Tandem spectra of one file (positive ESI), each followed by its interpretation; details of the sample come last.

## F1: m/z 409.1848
STRONG: 146.0587 [C9H8NO+] 188.0695 [C11H10NO2+] 205.0965 [C11H13N2O2+]
WEAK: 118.0668 119.0864 132.0792 [C9H10N+] 138.0574 142.0662 144.0794 [C10H10N+] 160.1161 189.0731 206.0970 211.0379 [C13H7O3+] 251.0504 258.0151 283.1254 287.0694 [C19H11O3+] 341.2580
Result: Likely formula C22H24N4O4 ([M+H]+, ion C22H25N4O4+). Eluted at 1.7 min.

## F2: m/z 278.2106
STRONG: 149.0217 151.0624 [C8H9NO2+•] 166.0859 [C9H12NO2+]
WEAK: 62.0725 92.0754 98.9794 110.9771 134.0612 140.1487 145.0865 146.0627 148.0768 150.0543 [C8H8NO2+] 164.9413 172.0110 192.9321 201.0511 228.1353
Result: Tentatively 2-Ethylhexyl 4-(dimethylamino)benzoate, CCCCC(CC)COC(=O)c1ccc(N(C)C)cc1 (C17H27NO2, [M+H]+). Eluted at 2.1 min.
Structure candidates for C17H27NO2 [M+H]+, most likely first: 0.56 2-Ethylhexyl 4-(dimethylamino)benzoate, CCCCC(CC)COC(=O)c1ccc(N(C)C)cc1; 0.21 Terbucarb, CNC(=O)Oc1c(C(C)(C)C)cc(C)cc1C(C)(C)C; 0.23 other

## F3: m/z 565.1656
STRONG: 136.0613 [C5H6N5+]
WEAK: 121.0599 [C3H9N2O3+] 127.0823 144.0665 152.0534 161.0582 184.1083 189.0861 216.0867 222.9733 [C4H4N2O7P+] 237.1251 332.0813 333.3789 347.1665 361.1920 402.1673 421.2087 470.7112
Result: Tentative composition C20H26N10O8P+. A better scan would help confirm this. Eluted at 2.9 min.
Structure candidates for C20H25N10O8P [M+H]+, most likely first: 0.13 dApdA, Nc1ncnc2c1ncn2C1CC(O)C(COP(=O)(O)OC2CC(n3cnc4c(N)ncnc43)OC2CO)O1; 0.08 Nc1ncnc2c1ncn2C1CC(O)C(COP(=O)(O)OCC2OC(n3cnc4c(N)ncnc43)CC2O)O1; 0.07 Nc1ncnc2c1ncn2C1CC(O)C(COP(=O)(O)OC2CC(CO)OC2n2cnc3c(N)ncnc32)O1; 0.04 Cc1cn(C2CC(N=[N+]=[N-])C(COP(=O)(O)OCC3CCC(n4cnc5c(N)ncnc54)O3)O2)c(=O)[nH]c1=O; 0.68 other

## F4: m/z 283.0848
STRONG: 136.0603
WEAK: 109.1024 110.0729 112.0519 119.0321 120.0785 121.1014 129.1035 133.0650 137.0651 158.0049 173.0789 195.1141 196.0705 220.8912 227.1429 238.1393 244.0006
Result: Fragments with one fitting formula: 121.1014 C9H13+. Eluted at 2.9 min.

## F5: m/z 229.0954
STRONG: 115.0552 183.0906 [C12H11N2+] 184.0937
WEAK: 98.1090 102.0483 103.0569 110.0702 111.0943 116.0566 118.0638 [C8H8N+] 142.0649 [C10H8N+] 143.0663 154.0985 166.0741 167.0606 [C11H7N2+] 168.0704 169.0748 [C11H9N2+] 170.0868
Result: Likely formula C13H12N2O2 ([M+H]+, ion C13H13N2O2+). Eluted at 3.6 min.

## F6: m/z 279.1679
STRONG: 120.0806 [C8H10N+] 131.0161 132.9971 151.0611 [C8H9NO2+•] 152.0618 166.0865 [C9H12NO2+]
WEAK: 102.0403 107.0729 [C7H9N+•] 121.0628 121.0816 122.0965 [C8H12N+] 129.1025 [C6H13N2O+] 133.9977 145.1031 148.0756 [C9H10NO+] 149.0201 169.9742 181.0244
Result: Tentative composition C15H23N2O3+. Eluted at 3.9 min.

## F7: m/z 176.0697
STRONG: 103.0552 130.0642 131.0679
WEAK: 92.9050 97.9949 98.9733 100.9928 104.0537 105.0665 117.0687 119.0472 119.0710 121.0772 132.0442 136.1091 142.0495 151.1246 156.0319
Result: Likely formula C10H9NO2 ([M+H]+, ion C10H10NO2+). Eluted at 4.3 min.

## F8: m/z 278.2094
STRONG: 151.0622 [C8H9NO2+•] 152.0655 166.0850 [C9H12NO2+]
WEAK: 120.0840 122.0960 [C8H12N+] 134.0566 137.0615 140.0568 145.0672 148.0756 [C9H10NO+] 148.9938 149.0254 150.0533 [C8H8NO2+] 167.0885 176.1022 181.9618 186.0363 205.1162
Result: [M+H]+ of C17H27NO2; probably 2-Ethylhexyl 4-(dimethylamino)benzoate, CCCCC(CC)COC(=O)c1ccc(N(C)C)cc1 or a near isomer. Eluted at 4.3 min.
Structure candidates for C17H27NO2 [M+H]+, most likely first: 0.32 2-Ethylhexyl 4-(dimethylamino)benzoate, CCCCC(CC)COC(=O)c1ccc(N(C)C)cc1; 0.05 2-ethylhexyl 3-(dimethylamino)benzoate, CCCCC(CC)COC(=O)c1cccc(N(C)C)c1; 0.03 Terbucarb, CNC(=O)Oc1c(C(C)(C)C)cc(C)cc1C(C)(C)C; 0.03 octyl 4-(dimethylamino)benzoate, CCCCCCCCOC(=O)c1ccc(N(C)C)cc1; 0.57 other

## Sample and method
Organism: Homo sapiens
Mass spectrometer: maXis
Treatment: culture in medium at set pH
Dose: pH 6.5
Clinical group: cystic fibrosis
Material: cystic fibrosis sputum
Data set: WinCF pH Experiment Dec 2015
Accession: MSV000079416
